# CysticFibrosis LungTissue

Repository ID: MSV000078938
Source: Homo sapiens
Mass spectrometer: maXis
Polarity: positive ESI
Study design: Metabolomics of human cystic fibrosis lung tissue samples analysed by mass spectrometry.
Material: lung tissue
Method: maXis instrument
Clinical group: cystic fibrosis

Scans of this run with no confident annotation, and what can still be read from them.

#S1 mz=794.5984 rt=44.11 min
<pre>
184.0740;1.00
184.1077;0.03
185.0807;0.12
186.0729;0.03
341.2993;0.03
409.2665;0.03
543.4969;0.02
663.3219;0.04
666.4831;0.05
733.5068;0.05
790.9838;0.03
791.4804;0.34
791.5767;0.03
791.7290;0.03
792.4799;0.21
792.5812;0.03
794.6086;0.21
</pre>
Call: Probably PC O-38:5, C46H84NO7P, as [M+H]+.
Fragment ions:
185.0807 = C9H13O4+
666.4831 = C38H69NO6P+
794.6086 = C46H85NO7P+ (precursor)

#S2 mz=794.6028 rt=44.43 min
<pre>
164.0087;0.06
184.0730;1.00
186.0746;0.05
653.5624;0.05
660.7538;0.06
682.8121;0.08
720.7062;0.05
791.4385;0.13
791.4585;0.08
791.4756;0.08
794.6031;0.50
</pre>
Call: C46H85NO7P+; most likely C46H84NO7P as [M+H]+. No structure assigned.
Fragment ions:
184.0730 = C5H15NO4P+
653.5624 = C40H78O4P+
794.6031 = C46H85NO7P+ (precursor)

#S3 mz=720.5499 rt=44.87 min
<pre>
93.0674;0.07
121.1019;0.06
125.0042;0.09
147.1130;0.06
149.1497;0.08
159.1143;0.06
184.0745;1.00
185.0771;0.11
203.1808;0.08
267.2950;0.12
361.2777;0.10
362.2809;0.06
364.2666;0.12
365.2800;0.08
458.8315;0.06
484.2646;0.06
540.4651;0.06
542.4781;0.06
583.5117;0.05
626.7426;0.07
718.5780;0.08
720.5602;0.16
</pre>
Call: C39H79NO8P+; most likely C39H78NO8P as [M+H]+. No structure assigned. Class: Glycerophospholipids.
Fragment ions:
121.1019 = C9H13+
203.1808 = C15H23+
542.4781 = C32H64NO5+
720.5602 = C39H79NO8P+ (precursor)

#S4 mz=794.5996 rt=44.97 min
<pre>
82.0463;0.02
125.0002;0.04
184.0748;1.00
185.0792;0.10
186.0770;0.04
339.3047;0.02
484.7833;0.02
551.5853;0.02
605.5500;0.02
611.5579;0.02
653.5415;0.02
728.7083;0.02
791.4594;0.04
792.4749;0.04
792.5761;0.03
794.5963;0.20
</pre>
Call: Probably PC O-38:5, C46H84NO7P, as [M+H]+.
Fragment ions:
125.0002 = C2H6O4P+

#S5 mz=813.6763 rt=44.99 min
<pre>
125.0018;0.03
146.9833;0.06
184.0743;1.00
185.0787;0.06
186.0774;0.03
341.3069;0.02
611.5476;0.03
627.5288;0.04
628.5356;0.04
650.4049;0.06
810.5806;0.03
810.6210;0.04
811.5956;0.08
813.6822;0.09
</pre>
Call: Probably SM 42:2;O2, C47H93N2O6P, as [M+H]+.
Fragment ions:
146.9833 = C4H4O4P+
813.6822 = C47H94N2O6P+ (precursor)

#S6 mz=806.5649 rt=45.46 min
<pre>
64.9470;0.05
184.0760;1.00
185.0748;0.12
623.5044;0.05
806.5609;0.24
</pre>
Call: The ion is C46H81NO8P+. Class: Glycerophospholipids.
Fragment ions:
184.0760 = C12H10NO+
806.5609 = C46H81NO8P+ (precursor)

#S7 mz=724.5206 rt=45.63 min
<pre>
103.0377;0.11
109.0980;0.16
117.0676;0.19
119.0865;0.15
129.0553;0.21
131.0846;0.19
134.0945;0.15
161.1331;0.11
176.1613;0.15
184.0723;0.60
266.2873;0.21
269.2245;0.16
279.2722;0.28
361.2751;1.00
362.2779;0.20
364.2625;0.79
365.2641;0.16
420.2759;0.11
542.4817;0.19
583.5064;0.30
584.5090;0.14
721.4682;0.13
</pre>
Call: Tentative composition C41H75NO7P+. Class: Glycerophospholipids.
Fragment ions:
103.0377 = C4H7O3+
119.0865 = C9H11+
129.0553 = C6H9O3+
131.0846 = C10H11+
161.1331 = C12H17+
184.0723 = C5H15NO4P+
266.2873 = C18H36N+
269.2245 = C20H29+
361.2751 = C23H37O3+
583.5064 = C39H67O3+

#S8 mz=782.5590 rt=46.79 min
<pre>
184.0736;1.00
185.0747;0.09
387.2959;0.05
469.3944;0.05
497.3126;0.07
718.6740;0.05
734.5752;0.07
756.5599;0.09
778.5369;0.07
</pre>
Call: Tentative composition C44H81NO8P+.
Fragment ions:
184.0736 = C5H15NO4P+
756.5599 = C42H79NO8P+ loss of C2H2

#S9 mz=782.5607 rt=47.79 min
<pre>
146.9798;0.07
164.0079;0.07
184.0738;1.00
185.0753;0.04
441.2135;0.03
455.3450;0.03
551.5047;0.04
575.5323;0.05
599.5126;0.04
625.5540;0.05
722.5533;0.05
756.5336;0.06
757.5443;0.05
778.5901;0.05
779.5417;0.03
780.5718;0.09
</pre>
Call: Tentative composition C42H82NNaO8P+. Class: Glycerophospholipids.
Fragment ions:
164.0079 = C2H8NNaO4P+
625.5540 = C40H74NaO3+

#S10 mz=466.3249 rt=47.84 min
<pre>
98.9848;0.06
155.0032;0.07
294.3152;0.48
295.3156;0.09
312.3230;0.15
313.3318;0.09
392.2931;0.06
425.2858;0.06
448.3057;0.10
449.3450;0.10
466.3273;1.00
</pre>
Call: C23H49NO6P+; most likely C23H48NO6P as [M+H]+. No structure assigned. Class: Glycerophospholipids. A better scan would help confirm this.
Fragment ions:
98.9848 = H4O4P+
294.3152 = C20H40N+
312.3230 = C20H42NO+
392.2931 = C20H43NO4P+ loss of C3H6O2
466.3273 = C23H49NO6P+ (precursor)
Possible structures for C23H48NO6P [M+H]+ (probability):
CCCCCCCCC=CCCCCCCCCNCCOP(=O)(O)OCC(O)CO (in silico), p=0.08
none of these, p=0.92

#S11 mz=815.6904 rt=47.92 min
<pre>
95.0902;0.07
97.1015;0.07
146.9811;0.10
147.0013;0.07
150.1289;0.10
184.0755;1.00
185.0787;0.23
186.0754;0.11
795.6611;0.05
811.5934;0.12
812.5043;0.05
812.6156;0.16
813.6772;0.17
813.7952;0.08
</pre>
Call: Tentative composition C47H96N2O6P+. A better scan would help confirm this.
Fragment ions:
97.1015 = C7H13+
150.1289 = C10H16N+

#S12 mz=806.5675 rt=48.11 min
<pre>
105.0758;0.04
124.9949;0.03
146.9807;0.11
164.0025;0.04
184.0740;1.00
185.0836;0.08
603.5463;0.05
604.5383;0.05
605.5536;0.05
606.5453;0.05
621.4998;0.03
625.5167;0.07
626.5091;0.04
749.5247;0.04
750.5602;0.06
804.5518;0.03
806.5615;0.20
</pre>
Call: A weak lead: PC 38:6, C46H80NO8P, [M+H]+. A better scan would help confirm this.
Fragment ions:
604.5383 = C35H75NO4P+
605.5536 = C39H73O4+
806.5615 = C46H81NO8P+ (precursor)

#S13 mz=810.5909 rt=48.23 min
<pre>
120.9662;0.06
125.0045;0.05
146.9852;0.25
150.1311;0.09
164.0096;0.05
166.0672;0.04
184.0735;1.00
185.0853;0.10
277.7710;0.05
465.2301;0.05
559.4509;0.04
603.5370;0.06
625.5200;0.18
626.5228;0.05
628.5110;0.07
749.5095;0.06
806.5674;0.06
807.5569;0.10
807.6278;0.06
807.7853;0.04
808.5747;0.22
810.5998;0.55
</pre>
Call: Tentative composition C44H86NNaO8P+. Another ion of the same compound would help confirm this.
Fragment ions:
146.9852 = C4H4O4P+
166.0672 = C12H8N+
810.5998 = C44H86NNaO8P+ (precursor)

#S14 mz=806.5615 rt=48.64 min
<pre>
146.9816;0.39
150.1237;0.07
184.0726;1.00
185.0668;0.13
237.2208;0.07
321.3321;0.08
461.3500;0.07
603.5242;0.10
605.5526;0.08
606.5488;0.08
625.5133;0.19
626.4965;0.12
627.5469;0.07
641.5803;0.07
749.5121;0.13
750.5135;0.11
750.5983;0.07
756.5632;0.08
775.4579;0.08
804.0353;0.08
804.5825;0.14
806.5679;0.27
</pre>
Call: Tentative composition C46H81NO8P+.
Fragment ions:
184.0726 = C5H15NO4P+
237.2208 = C16H29O+
605.5526 = C39H73O4+
606.5488 = C38H72NO4+
749.5121 = C43H74O8P+ loss of C3H7N
750.5135 = C42H73NO8P+ loss of C4H8
806.5679 = C46H81NO8P+ (precursor)

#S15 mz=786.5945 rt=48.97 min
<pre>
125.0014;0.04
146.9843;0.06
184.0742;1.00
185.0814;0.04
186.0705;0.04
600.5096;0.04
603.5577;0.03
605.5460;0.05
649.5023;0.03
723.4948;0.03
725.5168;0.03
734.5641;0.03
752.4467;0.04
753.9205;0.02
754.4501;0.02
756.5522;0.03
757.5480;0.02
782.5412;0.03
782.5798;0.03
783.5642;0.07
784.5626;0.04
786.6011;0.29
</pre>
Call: Tentative composition C44H85NO8P+. Class: Glycerophospholipids.
Fragment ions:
146.9843 = C4H4O4P+
185.0814 = C9H13O4+
600.5096 = C35H71NO4P+
786.6011 = C44H85NO8P+ (precursor)

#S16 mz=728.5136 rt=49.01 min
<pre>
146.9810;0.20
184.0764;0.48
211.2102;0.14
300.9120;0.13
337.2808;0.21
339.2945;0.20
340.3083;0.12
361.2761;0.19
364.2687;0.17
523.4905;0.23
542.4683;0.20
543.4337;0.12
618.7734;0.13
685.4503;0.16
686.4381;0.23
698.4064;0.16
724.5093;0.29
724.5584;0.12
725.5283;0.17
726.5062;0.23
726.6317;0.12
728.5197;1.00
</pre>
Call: Tentative composition C38H76NNaO8P+. Another ion of the same compound would help confirm this.

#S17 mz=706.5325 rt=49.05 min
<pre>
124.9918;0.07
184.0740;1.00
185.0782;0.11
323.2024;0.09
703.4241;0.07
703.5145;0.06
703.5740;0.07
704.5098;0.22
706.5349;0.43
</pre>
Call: Probably PC 30:0, C38H76NO8P, as [M+H]+.

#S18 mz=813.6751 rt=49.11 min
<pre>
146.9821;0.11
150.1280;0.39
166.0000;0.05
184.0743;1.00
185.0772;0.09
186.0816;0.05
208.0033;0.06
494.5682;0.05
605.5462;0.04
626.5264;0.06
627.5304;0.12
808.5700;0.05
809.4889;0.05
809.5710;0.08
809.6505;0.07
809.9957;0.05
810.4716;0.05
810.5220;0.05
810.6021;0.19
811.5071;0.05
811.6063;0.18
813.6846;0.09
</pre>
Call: C47H94N2O6P+; most likely C47H93N2O6P as [M+H]+. No structure assigned. Class: Sphingolipids. A better scan would help confirm this.
Fragment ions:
150.1280 = C10H16N+
494.5682 = C34H72N+
626.5264 = C37H73NO4P+
813.6846 = C47H94N2O6P+ (precursor)

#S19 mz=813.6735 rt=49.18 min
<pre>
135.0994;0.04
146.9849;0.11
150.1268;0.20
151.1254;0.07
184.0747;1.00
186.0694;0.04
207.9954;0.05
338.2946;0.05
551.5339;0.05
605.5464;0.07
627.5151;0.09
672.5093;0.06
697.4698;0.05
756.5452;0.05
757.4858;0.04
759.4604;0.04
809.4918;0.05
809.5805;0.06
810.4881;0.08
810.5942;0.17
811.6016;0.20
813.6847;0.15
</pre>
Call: A weak lead: SM 42:2;O2, C47H93N2O6P, [M+H]+.
Fragment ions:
146.9849 = C4H4O4P+
150.1268 = C10H16N+
627.5151 = C37H72O5P+
813.6847 = C47H94N2O6P+ (precursor)

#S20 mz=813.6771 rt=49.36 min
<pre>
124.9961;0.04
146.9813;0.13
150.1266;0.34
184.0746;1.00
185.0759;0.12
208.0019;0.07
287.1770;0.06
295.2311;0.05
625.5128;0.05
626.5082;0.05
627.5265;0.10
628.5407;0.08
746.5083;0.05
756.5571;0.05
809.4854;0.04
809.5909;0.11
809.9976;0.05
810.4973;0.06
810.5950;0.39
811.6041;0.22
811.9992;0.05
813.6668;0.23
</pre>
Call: C47H94N2O6P+; most likely C47H93N2O6P as [M+H]+. No structure assigned.
Fragment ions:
150.1266 = C10H16N+
628.5407 = C37H75NO4P+

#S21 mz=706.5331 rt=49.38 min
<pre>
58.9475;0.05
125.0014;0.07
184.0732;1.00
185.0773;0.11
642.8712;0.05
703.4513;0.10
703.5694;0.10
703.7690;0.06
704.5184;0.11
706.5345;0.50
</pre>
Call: Probably PC 30:0, C38H76NO8P, as [M+H]+. A better scan would help confirm this.
Fragment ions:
125.0014 = C2H6O4P+
184.0732 = C5H15NO4P+
706.5345 = C38H77NO8P+ (precursor)

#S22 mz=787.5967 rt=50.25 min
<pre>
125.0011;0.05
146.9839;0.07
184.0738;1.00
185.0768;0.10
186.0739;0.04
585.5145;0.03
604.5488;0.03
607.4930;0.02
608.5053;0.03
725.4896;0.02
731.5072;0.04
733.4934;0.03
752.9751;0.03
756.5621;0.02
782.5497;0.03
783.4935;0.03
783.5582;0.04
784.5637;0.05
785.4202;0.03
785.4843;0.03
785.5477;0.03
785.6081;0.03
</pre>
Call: C43H84N2O8P+; most likely C43H80NO8P as [M+NH4]+. No structure assigned. A better scan would help confirm this.
Fragment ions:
125.0011 = C2H6O4P+
146.9839 = C4H4O4P+
